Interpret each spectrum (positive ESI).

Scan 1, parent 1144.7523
• 286.1903 0.007
• 355.2748 0.005
• 1108.7273 0.040 (C59H102N3O16+ (loss of 2 H2O))
• 1109.7242 0.009
• 1125.7627 0.020
• 1126.7375 0.239 (C59H104N3O17+ (loss of H2O))
• 1127.7408 0.068
• 1144.7487 1.000 (precursor)
Interpretation: Best ion formula, uncertain: C59H106N3O18+. This scan alone may not settle the call. Estimated probability 0.72. tR 5.4 min.
Possible structures for C59H105N3O18 [M+H]+ (probability): CN=C(N)NCCCC=CCCCC(C)CC(C)C1OC(=O)C(C)C(O)CCC(C)C(O)CC(O)C(C)C(O)CCC(C)C(O)CC2(O)OC(CC(O)CC(OC(=O)CC(=O)O)CC(O)C(C)C(O)C=CC=CC1C)CC(O)C2O: 0.17 | Antibiotic AK 15-2, CNC(=N)NCCCC=CCCCC(C)CC(C)C1CC=CC=CC(O)C(C)C(O)CC(O)CC(OC(=O)CC(=O)O)CC2CC(O)C(O)C(O)(CC(O)C(C)CCC(O)C(C)C(O)C(C)C(O)C(C)CCC(O)C(C)C(=O)O1)O2: 0.09 | CNC(=N)NCCCC=CCCCC(C)CC(C)C1OC(=O)C(C)C(O)CCC(C)C(O)CC(O)C(C)C(O)CCC(C)C(O)CC2(O)OC(CC(OC(=O)CC(=O)O)CC(O)CC(O)C(C)C(O)C=CC=CC1C)CC(O)C2O: 0.07 | CN=C(N)NCCCC=CCCCC(C)CC(C)C1OC(=O)C(C)C(O)CCC(C)C(O)C(C)C(O)C(C)C(O)CCCC(O)CC2(O)OC(CC(OC(=O)CC(=O)O)CC(O)CC(O)C(C)C(O)C=CC=CC1C)CC(O)C2O: 0.05 | CC1=CCCC(C)C(C(C)CC(C)CCCC=CCCCN=C(N)N)OC(=O)C(C)C(O)C=CC(C)C(O)C(C)C(O)C(C)C(O)CCCC(O)CC2(O)OC(CC(OC(=O)CC(=O)O)CC(O)CC(O)C(C)C1O)CC(O)C2O: 0.05 | something else: 0.57

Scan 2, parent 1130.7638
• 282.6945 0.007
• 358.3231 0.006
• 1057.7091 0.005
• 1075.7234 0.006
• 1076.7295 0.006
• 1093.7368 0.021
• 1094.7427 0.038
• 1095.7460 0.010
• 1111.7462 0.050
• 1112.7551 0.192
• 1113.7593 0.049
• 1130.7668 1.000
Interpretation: Losses from the precursor: H2O to 1112.7551, 2 H2O to 1094.7427. No formula scored well. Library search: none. tR 5.4 min.

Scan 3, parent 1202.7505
• 121.1016 0.018
• 344.3058 0.019
• 1080.7327 0.019
• 1098.7391 0.093 (C58H104N3O16+ (loss of C3H4O4))
• 1104.7291 0.018
• 1122.7374 0.048 (C60H104N3O16+ (loss of CH4O4))
• 1139.7510 0.017
• 1140.7521 0.258 (C60H106N3O17+ (loss of CH2O3))
• 1141.7562 0.056
• 1148.7153 0.020
• 1157.7573 0.049
• 1158.7623 0.857 (C60H108N3O18+ (loss of CO2))
• 1159.7661 0.237
• 1166.7285 0.065 (C61H104N3O18+ (loss of 2 H2O))
• 1167.7286 0.029
• 1183.7283 0.023
• 1184.7416 0.176 (C61H106N3O19+ (loss of H2O))
• 1185.7445 0.040
• 1202.7523 1.000 (precursor)
Interpretation: Best ion formula, uncertain: C61H108N3O20+. Estimated probability 0.54. tR 5.4 min.

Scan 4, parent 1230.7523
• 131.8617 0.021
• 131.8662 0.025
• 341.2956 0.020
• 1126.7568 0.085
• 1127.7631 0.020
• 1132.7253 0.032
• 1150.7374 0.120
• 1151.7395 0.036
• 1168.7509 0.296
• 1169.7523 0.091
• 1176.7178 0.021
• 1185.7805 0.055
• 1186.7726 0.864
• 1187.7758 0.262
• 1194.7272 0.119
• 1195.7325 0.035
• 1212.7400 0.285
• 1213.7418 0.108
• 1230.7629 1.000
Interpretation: Best ion formula, uncertain: C62H108N3O21+. This scan alone may not settle the call. tR 5.5 min.

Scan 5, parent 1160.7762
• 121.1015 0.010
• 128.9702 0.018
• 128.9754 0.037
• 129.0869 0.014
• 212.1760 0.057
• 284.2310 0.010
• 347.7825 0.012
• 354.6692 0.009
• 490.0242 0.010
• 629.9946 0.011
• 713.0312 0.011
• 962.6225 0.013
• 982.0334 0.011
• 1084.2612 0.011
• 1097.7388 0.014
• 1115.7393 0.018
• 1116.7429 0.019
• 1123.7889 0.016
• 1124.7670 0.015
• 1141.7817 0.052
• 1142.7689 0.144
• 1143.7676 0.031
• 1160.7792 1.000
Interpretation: Losses from the precursor: H2O to 1142.7689. Fragments with one fitting formula: 121.1015 C9H13+. No formula scored well. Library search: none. tR 5.4 min.

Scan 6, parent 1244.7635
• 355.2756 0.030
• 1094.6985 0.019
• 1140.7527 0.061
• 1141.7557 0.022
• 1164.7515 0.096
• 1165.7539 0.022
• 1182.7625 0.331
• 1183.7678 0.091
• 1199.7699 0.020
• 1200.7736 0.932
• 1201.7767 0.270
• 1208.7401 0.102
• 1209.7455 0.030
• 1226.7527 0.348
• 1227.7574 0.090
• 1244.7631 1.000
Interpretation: Losses from the precursor: H2O to 1226.7527, 2 H2O to 1208.7401, CO2 to 1200.7736. No formula scored well. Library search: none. tR 5.5 min.

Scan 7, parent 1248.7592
• 100.0870 0.030
• 181.1335 0.023
• 198.1603 1.000 (C10H20N3O+)
• 199.1636 0.040
• 212.1761 0.040 (C11H22N3O+)
• 1168.7439 0.037
• 1185.7842 0.049
• 1186.7651 0.087
• 1187.7667 0.024
• 1203.7942 0.111
• 1204.7809 0.187
• 1212.7352 0.044 (C62H106N3O20+ (loss of 2 H2O))
• 1214.7529 0.026
• 1229.7742 0.048
• 1230.7532 0.104 (C62H108N3O21+ (loss of H2O))
• 1231.7460 0.032
• 1248.7659 0.324 (precursor)
Interpretation: Best ion formula, uncertain: C62H110N3O22+. This ion alone may not settle the call. Estimated probability 0.70. tR 5.4 min.

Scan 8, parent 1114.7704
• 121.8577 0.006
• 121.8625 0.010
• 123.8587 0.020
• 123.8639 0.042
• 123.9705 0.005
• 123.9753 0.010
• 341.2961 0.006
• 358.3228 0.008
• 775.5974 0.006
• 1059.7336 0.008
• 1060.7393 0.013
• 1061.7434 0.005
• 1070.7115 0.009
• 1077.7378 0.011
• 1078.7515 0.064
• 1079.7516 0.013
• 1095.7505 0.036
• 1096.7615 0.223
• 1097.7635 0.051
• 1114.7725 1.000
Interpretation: Losses from the precursor: H2O to 1096.7615, 2 H2O to 1078.7515. No formula scored well. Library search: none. tR 5.5 min.

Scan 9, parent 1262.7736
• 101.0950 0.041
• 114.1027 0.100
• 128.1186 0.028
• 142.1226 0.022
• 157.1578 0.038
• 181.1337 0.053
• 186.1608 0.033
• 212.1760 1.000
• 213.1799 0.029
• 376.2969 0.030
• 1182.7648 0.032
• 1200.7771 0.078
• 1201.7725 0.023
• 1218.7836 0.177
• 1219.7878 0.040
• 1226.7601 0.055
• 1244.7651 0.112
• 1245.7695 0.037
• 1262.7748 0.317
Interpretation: Losses from the precursor: H2O to 1244.7651, CO2 to 1218.7836. Fragments with one fitting formula: 114.1027 C5H12N3+. No formula scored well. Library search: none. tR 5.4 min.

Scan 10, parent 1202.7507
• 268.2386 0.024
• 290.7255 0.015
• 1080.7219 0.024
• 1086.7181 0.019
• 1098.7433 0.071 (C58H104N3O16+ (loss of C3H4O4))
• 1099.7449 0.021
• 1104.7251 0.015
• 1116.7445 0.021
• 1122.7418 0.080 (C60H104N3O16+ (loss of CH4O4))
• 1123.7467 0.024
• 1140.7528 0.230 (C60H106N3O17+ (loss of CH2O3))
• 1141.7518 0.051
• 1148.7260 0.034 (C61H102N3O17+ (loss of 3 H2O))
• 1149.7260 0.015
• 1157.7615 0.024
• 1158.7632 0.732 (C60H108N3O18+ (loss of CO2))
• 1159.7626 0.225
• 1166.7300 0.074 (C61H104N3O18+ (loss of 2 H2O))
• 1183.7341 0.025
• 1184.7395 0.186 (C61H106N3O19+ (loss of H2O))
• 1185.7466 0.062
• 1202.7528 1.000 (precursor)
Interpretation: Best ion formula, uncertain: C61H108N3O20+. Estimated probability 0.54. tR 5.3 min.

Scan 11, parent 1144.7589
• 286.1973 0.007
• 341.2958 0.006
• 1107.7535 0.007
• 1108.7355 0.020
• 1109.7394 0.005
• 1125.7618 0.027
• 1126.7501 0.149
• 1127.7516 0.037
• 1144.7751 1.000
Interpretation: Losses from the precursor: H2O to 1126.7501, 2 H2O to 1108.7355. No formula scored well. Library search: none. tR 5.4 min.

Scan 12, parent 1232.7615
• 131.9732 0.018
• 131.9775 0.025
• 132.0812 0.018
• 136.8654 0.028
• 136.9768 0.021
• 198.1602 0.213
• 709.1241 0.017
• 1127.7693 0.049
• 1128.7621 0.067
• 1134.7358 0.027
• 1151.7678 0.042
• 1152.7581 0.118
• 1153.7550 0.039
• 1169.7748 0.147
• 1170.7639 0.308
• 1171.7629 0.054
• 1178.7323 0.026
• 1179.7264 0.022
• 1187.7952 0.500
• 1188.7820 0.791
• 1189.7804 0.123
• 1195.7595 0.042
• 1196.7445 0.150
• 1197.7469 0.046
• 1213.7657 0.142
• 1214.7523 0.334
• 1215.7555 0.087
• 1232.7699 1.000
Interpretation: Likely formula C62H109N3O21 ([M+H]+, ion C62H110N3O21+). tR 5.4 min.

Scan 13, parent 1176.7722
• 111.0914 0.033
• 114.1024 0.038
• 181.1343 0.052 (C10H17N2O+)
• 212.1759 1.000 (C11H22N3O+)
• 297.2261 0.039
• 395.7070 0.039
• 482.7541 0.039
• 1144.7355 0.062
• 1157.7957 0.059
• 1158.7639 0.171 (C60H101N11NaO10+ (loss of H2O))
• 1176.7739 1.000 (precursor)
Interpretation: Best ion formula, uncertain: C60H103N11NaO11+. Estimated probability 0.55. tR 5.4 min.

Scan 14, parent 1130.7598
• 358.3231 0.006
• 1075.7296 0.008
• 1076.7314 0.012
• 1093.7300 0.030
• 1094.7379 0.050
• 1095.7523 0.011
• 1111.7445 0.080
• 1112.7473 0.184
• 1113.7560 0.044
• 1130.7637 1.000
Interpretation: Losses from the precursor: H2O to 1112.7473, 2 H2O to 1094.7379. No formula scored well. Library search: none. tR 5.4 min.

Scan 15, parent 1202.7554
• 344.3060 0.022
• 1080.7344 0.021
• 1097.7650 0.024
• 1098.7462 0.071
• 1099.7407 0.027
• 1104.7266 0.019
• 1116.7576 0.016
• 1122.7423 0.076 (C60H104N3O16+ (loss of CH4O4))
• 1123.7445 0.021
• 1139.7758 0.058
• 1140.7538 0.267 (C60H106N3O17+ (loss of CH2O3))
• 1141.7568 0.078
• 1148.7291 0.023
• 1157.7865 0.249
• 1158.7670 0.773 (C60H108N3O18+ (loss of CO2))
• 1159.7682 0.221
• 1166.7328 0.081 (C61H104N3O18+ (loss of 2 H2O))
• 1167.7339 0.026
• 1183.7666 0.041
• 1184.7435 0.205 (C61H106N3O19+ (loss of H2O))
• 1185.7460 0.055
• 1202.7557 1.000 (precursor)
Interpretation: Best ion formula, uncertain: C61H108N3O20+. Estimated probability 0.54. tR 5.5 min.

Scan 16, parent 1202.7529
• 344.3061 0.029
• 776.5788 0.016
• 1080.7352 0.028
• 1097.7660 0.018
• 1098.7433 0.081 (C58H104N3O16+ (loss of C3H4O4))
• 1104.7324 0.016
• 1116.7518 0.017
• 1122.7411 0.075 (C60H104N3O16+ (loss of CH4O4))
• 1123.7457 0.027
• 1139.7712 0.023
• 1140.7532 0.249 (C60H106N3O17+ (loss of CH2O3))
• 1141.7582 0.069
• 1157.7866 0.124
• 1158.7638 0.798 (C60H108N3O18+ (loss of CO2))
• 1159.7673 0.217
• 1166.7332 0.052 (C61H104N3O18+ (loss of 2 H2O))
• 1167.7365 0.018
• 1183.7678 0.024
• 1184.7437 0.212 (C61H106N3O19+ (loss of H2O))
• 1185.7426 0.070
• 1202.7539 1.000 (precursor)
Interpretation: Best ion formula, uncertain: C61H108N3O20+. Estimated probability 0.54. tR 5.4 min.

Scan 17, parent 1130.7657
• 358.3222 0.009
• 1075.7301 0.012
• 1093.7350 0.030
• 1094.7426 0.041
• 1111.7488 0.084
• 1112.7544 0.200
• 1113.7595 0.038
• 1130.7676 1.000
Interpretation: Losses from the precursor: H2O to 1112.7544, 2 H2O to 1094.7426. No formula scored well. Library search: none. tR 5.5 min.

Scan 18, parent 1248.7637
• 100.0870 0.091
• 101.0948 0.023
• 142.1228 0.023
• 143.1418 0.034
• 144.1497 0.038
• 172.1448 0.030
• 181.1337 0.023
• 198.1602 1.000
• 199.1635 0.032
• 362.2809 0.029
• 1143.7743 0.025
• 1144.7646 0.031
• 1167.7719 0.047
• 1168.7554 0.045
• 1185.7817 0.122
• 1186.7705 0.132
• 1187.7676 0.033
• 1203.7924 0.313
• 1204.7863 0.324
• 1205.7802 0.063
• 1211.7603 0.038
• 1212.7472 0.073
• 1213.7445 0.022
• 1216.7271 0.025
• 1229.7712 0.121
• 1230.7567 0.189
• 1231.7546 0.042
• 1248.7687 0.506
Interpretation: Losses from the precursor: H2O to 1230.7567. Fragments with one fitting formula: 100.0870 C4H10N3+. No formula scored well. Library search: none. tR 5.3 min.

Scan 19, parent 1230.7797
• 131.8609 0.019
• 131.8665 0.034
• 341.2955 0.028
• 1126.7720 0.086 (C60H108N3O16+ (loss of C3H4O4))
• 1127.7798 0.020
• 1150.7650 0.040
• 1168.7793 0.175
• 1169.7812 0.049
• 1185.7828 0.027
• 1186.7930 0.846 (C62H112N3O18+ (loss of CO2))
• 1187.7964 0.254
• 1194.7520 0.033
• 1212.7681 0.130 (C63H110N3O19+ (loss of H2O))
• 1213.7690 0.045
• 1230.7823 1.000 (precursor)
Interpretation: [M+H]+ of C63H111N3O20; a weak lead is Malolactomycin A, CN=C(NC)NCCCCCC=C(C)CC(C)C1OC(=O)C(C)C(O)C(C)=CCC(O)C(C)C(O)CC(O)C(C)C(O)CCC(C)C(O)CC2(O)OC(CC(OC(=O)CC(=O)O)CC(O)CC(O)CC(O)C(C)C(O)C=CC=CC1C)CC(O)C2O or something close to it. Estimated probability 0.51. tR 5.5 min.
Possible structures for C63H111N3O20 [M+H]+ (probability): Malolactomycin A, CN=C(NC)NCCCCCC=C(C)CC(C)C1OC(=O)C(C)C(O)C(C)=CCC(O)C(C)C(O)CC(O)C(C)C(O)CCC(C)C(O)CC2(O)OC(CC(OC(=O)CC(=O)O)CC(O)CC(O)CC(O)C(C)C(O)C=CC=CC1C)CC(O)C2O: 0.28 | Malolactomycin B, CN=C(NC)NCCCCCC=C(C)CC(C)C1OC(=O)C(C)C(O)C(C)=CCC(O)C(C)C(O)CC(O)C(C)C(O)CCC(C)C(O)CC2(O)OC(CC(O)CC(OC(=O)CC(=O)O)CC(O)CC(O)C(C)C(O)C=CC=CC1C)CC(O)C2O: 0.11 | CN=C(NC)NCCCCC=C(C)CC(C)C1OC(=O)C(C)C(O)C(C)=CCC(O)C(C)C(O)CC(O)C(C)C(O)CCCC(C)C(O)CC2(O)OC(CC(OC(=O)CC(=O)O)CC(O)CC(O)CC(O)C(C)C(O)C=CC=CC1C)CC(O)C2O: 0.06 | Antibiotic RK 634, CN=C(NC)NCCCCCC=C(C)CC(C)C1OC(=O)C(C)C(O)C(C)=CCC(O)C(C)C(O)CC(O)C(C)C(O)CCC(C)C(O)CC2OC(CC(OC(=O)CC(=O)O)CC(O)CC(O)C(O)C(C)C(O)C(O)C=CC=CC1C)CC(O)C2O: 0.03 | something else: 0.52

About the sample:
Sample origin: Streptomyces sp.
MS platform: Q Exactive
Extract: methanol
Time: 14 days
Material: culture extract
Medium: ISP-2 agar
Method: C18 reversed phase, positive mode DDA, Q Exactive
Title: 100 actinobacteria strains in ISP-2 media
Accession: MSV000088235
